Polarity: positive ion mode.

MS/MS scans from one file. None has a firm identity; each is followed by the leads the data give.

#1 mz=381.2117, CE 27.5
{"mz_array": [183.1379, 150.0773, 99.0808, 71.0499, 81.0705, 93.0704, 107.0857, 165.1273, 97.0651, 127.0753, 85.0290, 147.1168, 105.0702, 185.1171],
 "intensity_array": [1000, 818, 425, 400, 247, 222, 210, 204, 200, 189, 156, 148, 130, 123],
 "annotation": ["C11H19O2+", "", "C6H11O+", "C4H7O+", "C6H9+", "C7H9+", "C8H11+", "C11H17O+", "C6H9O+", "C7H11O2+", "C4H5O2+", "C11H15+", "C8H9+", "C10H17O3+"]}
ID: Best ion formula, uncertain: C17H33O9+.

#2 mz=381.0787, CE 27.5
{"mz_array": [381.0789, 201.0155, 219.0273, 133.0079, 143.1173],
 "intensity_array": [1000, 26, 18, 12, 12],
 "annotation": ["C15H18NaO10+ precursor", "C9H6NaO4+", "C9H8NaO5+", "", ""]}
ID: Best ion formula, uncertain: C15H18NaO10+.

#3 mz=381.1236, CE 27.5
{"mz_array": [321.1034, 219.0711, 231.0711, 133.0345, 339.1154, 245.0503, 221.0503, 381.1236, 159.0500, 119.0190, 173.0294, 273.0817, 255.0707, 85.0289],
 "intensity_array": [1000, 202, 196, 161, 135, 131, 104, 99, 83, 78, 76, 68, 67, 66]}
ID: Neutral losses: C2H4O2 to 321.1034, C6H10O5 to 219.0711. By mass alone: 85.0289 C4H5O2+.

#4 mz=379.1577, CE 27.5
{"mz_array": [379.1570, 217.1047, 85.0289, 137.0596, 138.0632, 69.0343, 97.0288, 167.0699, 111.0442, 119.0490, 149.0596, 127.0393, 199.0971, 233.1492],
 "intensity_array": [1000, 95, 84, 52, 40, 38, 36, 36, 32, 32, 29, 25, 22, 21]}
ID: Neutral losses: C6H10O5 to 217.1047. By mass alone: 127.0393 C6H7O3+, 111.0442 C6H7O2+, 97.0288 C5H5O2+, 85.0289 C4H5O2+.

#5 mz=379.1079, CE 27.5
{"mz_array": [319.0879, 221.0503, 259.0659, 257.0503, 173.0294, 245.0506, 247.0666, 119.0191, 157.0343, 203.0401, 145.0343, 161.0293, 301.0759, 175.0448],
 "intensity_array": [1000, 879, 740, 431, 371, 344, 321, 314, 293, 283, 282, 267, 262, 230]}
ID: Neutral losses: C2H4O2 to 319.0879, C5H8O4 to 247.0666.

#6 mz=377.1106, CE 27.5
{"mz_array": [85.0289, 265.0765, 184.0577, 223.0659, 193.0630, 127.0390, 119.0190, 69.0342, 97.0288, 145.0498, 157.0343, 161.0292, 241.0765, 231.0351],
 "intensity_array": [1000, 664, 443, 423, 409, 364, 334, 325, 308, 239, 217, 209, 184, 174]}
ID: By mass alone: 145.0498 C6H9O4+, 127.0390 C6H7O3+, 97.0288 C5H5O2+, 85.0289 C4H5O2+, 69.0342 C4H5O+.

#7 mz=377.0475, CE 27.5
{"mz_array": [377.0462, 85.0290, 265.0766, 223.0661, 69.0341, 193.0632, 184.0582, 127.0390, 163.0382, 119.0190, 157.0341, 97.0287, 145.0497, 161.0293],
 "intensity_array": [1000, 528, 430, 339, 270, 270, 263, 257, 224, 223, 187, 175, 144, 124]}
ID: By mass alone: 145.0497 C6H9O4+, 127.0390 C6H7O3+, 97.0287 C5H5O2+, 85.0290 C4H5O2+, 69.0341 C4H5O+.

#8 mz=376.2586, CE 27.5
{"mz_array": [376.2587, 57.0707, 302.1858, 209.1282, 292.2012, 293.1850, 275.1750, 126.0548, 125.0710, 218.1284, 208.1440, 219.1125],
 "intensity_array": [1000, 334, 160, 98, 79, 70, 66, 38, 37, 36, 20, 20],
 "annotation": ["C21H34N3O3+ precursor", "C4H9+", "C17H24N3O2+ (loss of C4H10O)", "C11H17N2O2+", "C16H26N3O2+ (loss of C5H8O)", "C16H25N2O3+ (loss of C5H9N)", "C16H23N2O2+", "C6H8NO2+", "C6H9N2O+", "C12H16N3O+", "C11H18N3O+", "C12H15N2O2+"]}
ID: [M+H]+ of C21H33N3O3, probably CC(C)(C)C(=O)Nc1cc(NC(=O)C(C)(C)C)cc(NC(=O)C(C)(C)C)c1. Class: Benzene and substituted derivatives.
Ranked candidates for C21H33N3O3 [M+H]+: CC(C)(C)C(=O)Nc1cc(NC(=O)C(C)(C)C)cc(NC(=O)C(C)(C)C)c1 (75%); none of these (25%)

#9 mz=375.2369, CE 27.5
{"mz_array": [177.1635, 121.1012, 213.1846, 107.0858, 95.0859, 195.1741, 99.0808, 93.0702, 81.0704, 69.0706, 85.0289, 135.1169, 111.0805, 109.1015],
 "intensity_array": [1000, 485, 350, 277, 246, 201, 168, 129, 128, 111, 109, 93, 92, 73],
 "annotation": ["C13H21+", "C9H13+", "C13H25O2+", "C8H11+", "C7H11+", "C13H23O+", "C6H11O+", "C7H9+", "C6H9+", "C5H9+", "C4H5O2+", "C10H15+", "C7H11O+", "C8H13+"]}
ID: Tentatively Tsangane L 3-glucoside, CC1=C(CCC(C)O)C(C)(C)CC(OC2OC(CO)C(O)C(O)C2O)C1 or a related isomer (C19H34O7, [M+H]+).
Ranked candidates for C19H34O7 [M+H]+: Tsangane L 3-glucoside, CC1=C(CCC(C)O)C(C)(C)CC(OC2OC(CO)C(O)C(O)C2O)C1 (32%); CC1=C(CCC(C)OC2OC(CO)C(O)C(O)C2O)C(C)(C)CC(O)C1 (12%); none of these (56%)

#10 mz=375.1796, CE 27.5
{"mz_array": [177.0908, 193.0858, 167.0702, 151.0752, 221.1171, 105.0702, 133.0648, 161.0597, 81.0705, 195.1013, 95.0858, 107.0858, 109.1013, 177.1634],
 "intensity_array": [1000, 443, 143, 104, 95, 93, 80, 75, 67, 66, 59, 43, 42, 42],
 "annotation": ["C11H13O2+", "C11H13O3+", "C9H11O3+", "C9H11O2+", "C13H17O3+", "C8H9+", "C9H9O+", "C10H9O2+", "C6H9+", "C11H15O3+", "C7H11+", "C8H11+", "C8H13+", "C13H21+"]}
ID: Ion C21H27O6+, likely [M+H]+ of C21H26O6; structure open.
Ranked candidates for C21H26O6 [M+H]+: Hexahydrocurcumin, COc1cc(CCC(=O)CC(O)CCc2ccc(O)c(OC)c2)ccc1O (5%); CC=Cc1cc(OC)c(O)c(C(CO)Cc2cc(OC)c(O)c(OC)c2)c1 (4%); COc1cc(C2Oc3c(OC)cc(CCCO)cc3C2C)cc(OC)c1O (in silico) (4%); none of these (87%)

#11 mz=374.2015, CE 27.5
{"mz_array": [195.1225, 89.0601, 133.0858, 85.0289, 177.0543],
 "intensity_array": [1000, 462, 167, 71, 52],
 "annotation": ["C8H19O5+", "C4H9O2+", "C6H13O3+", "C4H5O2+", "C10H9O3+"]}
ID: Tentatively OCCOCCOCCOCCOC1OC(CO)C(O)C(O)C1O or a related isomer (C14H28O10, [M+NH4]+).
Ranked candidates for C14H28O10 [M+NH4]+: OCCOCCOCCOCCOC1OC(CO)C(O)C(O)C1O (69%); none of these (31%)

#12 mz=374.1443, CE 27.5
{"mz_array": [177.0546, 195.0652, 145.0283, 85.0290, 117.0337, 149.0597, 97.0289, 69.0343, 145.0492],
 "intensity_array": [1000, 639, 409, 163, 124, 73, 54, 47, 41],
 "annotation": ["C10H9O3+", "C10H11O4+", "C9H5O2+", "C4H5O2+", "C8H5O+", "C9H9O2+", "C5H5O2+", "C4H5O+", "C6H9O4+"]}
ID: Tentatively COc1cc(C=CC(=O)O)ccc1OC1OC(CO)C(O)C(O)C1O or a related isomer (C16H20O9, [M+NH4]+).
Ranked candidates for C16H20O9 [M+NH4]+: COc1cc(C=CC(=O)O)ccc1OC1OC(CO)C(O)C(O)C1O (61%); Feruloyl Hexoside, COc1cc(C=CC(=O)OC2OC(CO)C(O)C(O)C2O)ccc1O (12%); none of these (27%)

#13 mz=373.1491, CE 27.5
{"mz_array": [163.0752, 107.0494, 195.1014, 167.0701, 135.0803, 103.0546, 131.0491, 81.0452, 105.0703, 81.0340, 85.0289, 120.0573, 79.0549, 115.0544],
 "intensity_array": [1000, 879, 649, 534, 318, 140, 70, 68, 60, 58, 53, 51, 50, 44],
 "annotation": ["C10H11O2+", "C7H7O+", "C11H15O3+", "C9H11O3+", "C9H11O+", "C8H7+", "C9H7O+", "", "C8H9+", "C5H5O+", "C4H5O2+", "", "C6H7+", "C9H7+"]}
ID: Ion C17H25O9+, likely [M+H]+ of C17H24O9; structure open.

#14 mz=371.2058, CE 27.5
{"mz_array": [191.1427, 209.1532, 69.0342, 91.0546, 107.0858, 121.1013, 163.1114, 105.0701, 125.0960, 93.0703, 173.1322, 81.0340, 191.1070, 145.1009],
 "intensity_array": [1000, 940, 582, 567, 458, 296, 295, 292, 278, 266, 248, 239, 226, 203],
 "annotation": ["C13H19O+", "C13H21O2+", "C4H5O+", "C7H7+", "C8H11+", "C9H13+", "C11H15O+", "C8H9+", "C8H13O+", "C7H9+", "C13H17+", "C5H5O+", "C12H15O2+", "C11H13+"]}
ID: Ion C19H31O7+, likely [M+H]+ of C19H30O7; structure open.

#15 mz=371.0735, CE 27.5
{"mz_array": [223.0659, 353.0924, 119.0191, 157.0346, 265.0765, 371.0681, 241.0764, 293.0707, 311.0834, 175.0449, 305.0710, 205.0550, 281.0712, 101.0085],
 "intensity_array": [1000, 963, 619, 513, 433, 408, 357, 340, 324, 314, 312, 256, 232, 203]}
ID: No annotation.

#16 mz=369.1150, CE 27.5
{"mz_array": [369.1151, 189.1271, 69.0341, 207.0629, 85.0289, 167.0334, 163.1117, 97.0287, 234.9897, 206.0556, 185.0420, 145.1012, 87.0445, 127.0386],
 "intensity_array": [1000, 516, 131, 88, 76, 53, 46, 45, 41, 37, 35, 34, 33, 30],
 "annotation": ["C15H22NaO9+ precursor", "C13H17O+", "C4H5O+", "C9H12NaO4+", "C4H5O2+", "C8H7O4+", "C11H15O+", "C5H5O2+", "", "", "C6H10NaO5+", "C11H13+", "C4H7O2+", "C6H7O3+"]}
ID: Best ion formula, uncertain: C15H22NaO9+.

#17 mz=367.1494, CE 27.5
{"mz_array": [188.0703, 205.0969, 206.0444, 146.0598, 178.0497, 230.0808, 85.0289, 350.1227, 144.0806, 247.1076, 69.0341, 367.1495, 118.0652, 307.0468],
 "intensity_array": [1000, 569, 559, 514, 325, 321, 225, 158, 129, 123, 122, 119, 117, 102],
 "annotation": ["C11H10NO2+", "C11H13N2O2+", "C10H8NO4+", "C9H8NO+", "C9H8NO3+", "C13H12NO3+", "C4H5O2+", "C17H20NO7+ (loss of NH3)", "C10H10N+", "C13H15N2O3+", "C4H5O+", "C17H23N2O7+ precursor", "C8H8N+", ""]}
ID: Tentatively 1-beta-D-Glucopyranosyl-L-tryptophan, NC(Cc1cn(C2OC(CO)C(O)C(O)C2O)c2ccccc12)C(=O)O or a related isomer (C17H22N2O7, [M+H]+).
Ranked candidates for C17H22N2O7 [M+H]+: Tryptophan 2-C-mannoside, NC(Cc1c(C2OC(CO)C(O)C(O)C2O)[nH]c2ccccc12)C(=O)O (29%); 1-beta-D-Glucopyranosyl-L-tryptophan, NC(Cc1cn(C2OC(CO)C(O)C(O)C2O)c2ccccc12)C(=O)O (9%); NC(Cc1c[nH]c2ccccc12)C(=O)OC1C(O)OC(CO)C(O)C1O (4%); none of these (58%)

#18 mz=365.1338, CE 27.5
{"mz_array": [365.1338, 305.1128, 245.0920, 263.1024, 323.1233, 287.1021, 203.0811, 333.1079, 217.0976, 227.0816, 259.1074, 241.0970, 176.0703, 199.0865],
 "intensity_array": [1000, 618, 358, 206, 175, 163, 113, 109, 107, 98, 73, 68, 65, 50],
 "annotation": ["C17H21N2O7+ precursor", "C15H17N2O5+ (loss of C2H4O2)", "C13H13N2O3+", "C13H15N2O4+", "C15H19N2O6+ (loss of C2H2O)", "C15H15N2O4+ (loss of C2H6O3)", "C11H11N2O2+", "C16H17N2O6+ (loss of CH4O)", "C12H13N2O2+", "C13H11N2O2+", "C14H15N2O3+", "C14H13N2O2+", "C10H10NO2+", "C12H11N2O+"]}
ID: Ion C17H21N2O7+, likely [M+H]+ of C17H20N2O7; structure open.

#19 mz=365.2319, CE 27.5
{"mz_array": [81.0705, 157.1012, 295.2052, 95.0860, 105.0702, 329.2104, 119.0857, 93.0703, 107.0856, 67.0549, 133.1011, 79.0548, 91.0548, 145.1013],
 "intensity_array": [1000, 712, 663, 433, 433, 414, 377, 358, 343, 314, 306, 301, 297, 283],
 "annotation": ["C6H9+", "C12H13+", "", "C7H11+", "C8H9+", "C21H29O3+ (loss of 2 H2O)", "C9H11+", "C7H9+", "C8H11+", "C5H7+", "C10H13+", "C6H7+", "C7H7+", "C11H13+"]}
ID: Ion C21H33O5+, likely [M+H]+ of C21H32O5; structure open.

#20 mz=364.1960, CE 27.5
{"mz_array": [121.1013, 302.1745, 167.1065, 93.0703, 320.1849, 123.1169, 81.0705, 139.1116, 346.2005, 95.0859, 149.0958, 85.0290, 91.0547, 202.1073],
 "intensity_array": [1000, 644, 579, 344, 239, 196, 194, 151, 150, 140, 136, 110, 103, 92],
 "annotation": ["C9H13+", "", "C10H15O2+", "C7H9+", "", "C9H15+", "C6H9+", "C9H15O+", "", "C7H11+", "C10H13O+", "C4H5O2+", "C7H7+", "C9H16NO4+"]}
ID: Tentatively CC(=CCO)CCC=C(C)C(=O)OC1OC(CO)C(O)C(O)C1O or a related isomer (C16H26O8, [M+NH4]+).

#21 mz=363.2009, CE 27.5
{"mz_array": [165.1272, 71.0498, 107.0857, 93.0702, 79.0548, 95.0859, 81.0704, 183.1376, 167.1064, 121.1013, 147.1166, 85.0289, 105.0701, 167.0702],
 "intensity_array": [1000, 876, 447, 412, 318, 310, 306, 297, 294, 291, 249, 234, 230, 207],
 "annotation": ["C11H17O+", "C4H7O+", "C8H11+", "C7H9+", "C6H7+", "C7H11+", "C6H9+", "C11H19O2+", "C10H15O2+", "C9H13+", "C11H15+", "C4H5O2+", "C8H9+", "C9H11O3+"]}
ID: Ion C17H31O8+, likely [M+H]+ of C17H30O8; structure open.

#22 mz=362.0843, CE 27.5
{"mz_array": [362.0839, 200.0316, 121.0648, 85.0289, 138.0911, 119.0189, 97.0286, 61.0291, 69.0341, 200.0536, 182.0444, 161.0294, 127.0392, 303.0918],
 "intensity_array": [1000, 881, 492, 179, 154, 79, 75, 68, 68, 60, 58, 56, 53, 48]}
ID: Formula candidates: C15H17NNaO8+, score 0.32. Neutral losses: C6H10O5 to 200.0316. By mass alone: 138.0911 C8H12NO+, 127.0392 C6H7O3+, 121.0648 C8H9O+, 97.0286 C5H5O2+, 85.0289 C4H5O2+, 69.0341 C4H5O+.

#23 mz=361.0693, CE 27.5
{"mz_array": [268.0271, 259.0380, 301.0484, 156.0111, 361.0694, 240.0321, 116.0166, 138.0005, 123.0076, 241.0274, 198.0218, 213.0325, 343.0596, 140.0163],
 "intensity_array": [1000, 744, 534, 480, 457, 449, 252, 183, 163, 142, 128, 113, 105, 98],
 "annotation": ["C11H10NO5S+ (loss of C2H7NO3)", "C9H11N2O5S+", "C11H13N2O6S+ (loss of C2H4O2)", "C6H6NO2S+", "C13H17N2O8S+ precursor", "C10H10NO4S+", "C4H6NOS+", "C6H4NOS+", "", "C9H9N2O4S+", "C8H8NO3S+", "C8H9N2O3S+", "C13H15N2O7S+ (loss of H2O)", "C6H6NOS+"]}
ID: Ion C13H17N2O8S+, likely [M+H]+ of C13H16N2O8S; structure open.

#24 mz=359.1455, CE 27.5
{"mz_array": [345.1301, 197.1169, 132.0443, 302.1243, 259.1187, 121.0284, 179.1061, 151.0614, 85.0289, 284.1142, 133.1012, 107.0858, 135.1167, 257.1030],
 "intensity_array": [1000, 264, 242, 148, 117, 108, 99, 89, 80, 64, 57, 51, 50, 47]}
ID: Formula candidates: C16H19N6O4+, score 0.28. By mass alone: 151.0614 C6H7N4O+, 133.1012 C10H13+, 107.0858 C8H11+, 85.0289 C4H5O2+.

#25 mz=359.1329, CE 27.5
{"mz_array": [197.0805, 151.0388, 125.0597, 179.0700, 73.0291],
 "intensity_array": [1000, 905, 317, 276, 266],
 "annotation": ["C10H13O4+", "C8H7O3+", "C7H9O2+", "C10H11O3+", "C3H5O2+"]}
ID: Tentatively COc1cc(C(=O)CCOC2OC(CO)C(O)C(O)C2O)ccc1O or a related isomer (C16H22O9, [M+H]+).
Ranked candidates for C16H22O9 [M+H]+: COc1cc(C(=O)CCOC2OC(CO)C(O)C(O)C2O)ccc1O (19%); none of these (81%)

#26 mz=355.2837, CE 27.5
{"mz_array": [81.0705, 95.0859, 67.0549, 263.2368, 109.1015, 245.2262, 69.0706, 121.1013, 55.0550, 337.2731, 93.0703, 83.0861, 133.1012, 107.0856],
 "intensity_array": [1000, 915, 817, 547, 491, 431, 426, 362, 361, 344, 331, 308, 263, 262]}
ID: Neutral losses: H2O to 337.2731. By mass alone: 133.1012 C10H13+, 121.1013 C9H13+, 109.1015 C8H13+, 107.0856 C8H11+, 95.0859 C7H11+, 93.0703 C7H9+, 83.0861 C6H11+, 81.0705 C6H9+, 69.0706 C5H9+.

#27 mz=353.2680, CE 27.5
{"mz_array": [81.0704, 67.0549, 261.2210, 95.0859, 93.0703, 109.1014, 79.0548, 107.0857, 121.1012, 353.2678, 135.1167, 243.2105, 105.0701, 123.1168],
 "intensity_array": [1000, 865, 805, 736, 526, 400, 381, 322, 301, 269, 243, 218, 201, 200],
 "annotation": ["C6H9+", "C5H7+", "C18H29O+ (loss of C3H8O3)", "C7H11+", "C7H9+", "C8H13+", "C6H7+", "C8H11+", "C9H13+", "C21H37O4+ precursor", "C10H15+", "C18H27+", "C8H9+", "C9H15+"]}
ID: Tentatively the lipid MG 18:3 (C21H36O4, [M+H]+).

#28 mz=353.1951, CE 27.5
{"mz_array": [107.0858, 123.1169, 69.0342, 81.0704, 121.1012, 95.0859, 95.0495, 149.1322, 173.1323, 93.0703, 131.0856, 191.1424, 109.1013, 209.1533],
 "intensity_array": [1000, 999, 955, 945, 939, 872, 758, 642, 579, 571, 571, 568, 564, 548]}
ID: Neutral losses: C6H10O5 to 191.1424, C6H12O6 to 173.1323. By mass alone: 173.1323 C13H17+, 149.1322 C11H17+, 131.0856 C10H11+, 123.1169 C9H15+, 121.1012 C9H13+, 109.1013 C8H13+, 107.0858 C8H11+, 95.0859 C7H11+, 95.0495 C6H7O+, 93.0703 C7H9+, 81.0704 C6H9+.

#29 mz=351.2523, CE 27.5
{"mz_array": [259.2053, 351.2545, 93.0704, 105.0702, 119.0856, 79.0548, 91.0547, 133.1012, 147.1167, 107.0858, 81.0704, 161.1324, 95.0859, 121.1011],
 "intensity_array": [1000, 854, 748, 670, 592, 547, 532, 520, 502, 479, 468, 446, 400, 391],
 "annotation": ["C18H27O+ (loss of C3H8O3)", "C21H35O4+ precursor", "C7H9+", "C8H9+", "C9H11+", "C6H7+", "C7H7+", "C10H13+", "C11H15+", "C8H11+", "C6H9+", "C12H17+", "C7H11+", "C9H13+"]}
ID: Tentatively the lipid MG 18:4 (C21H34O4, [M+H]+).
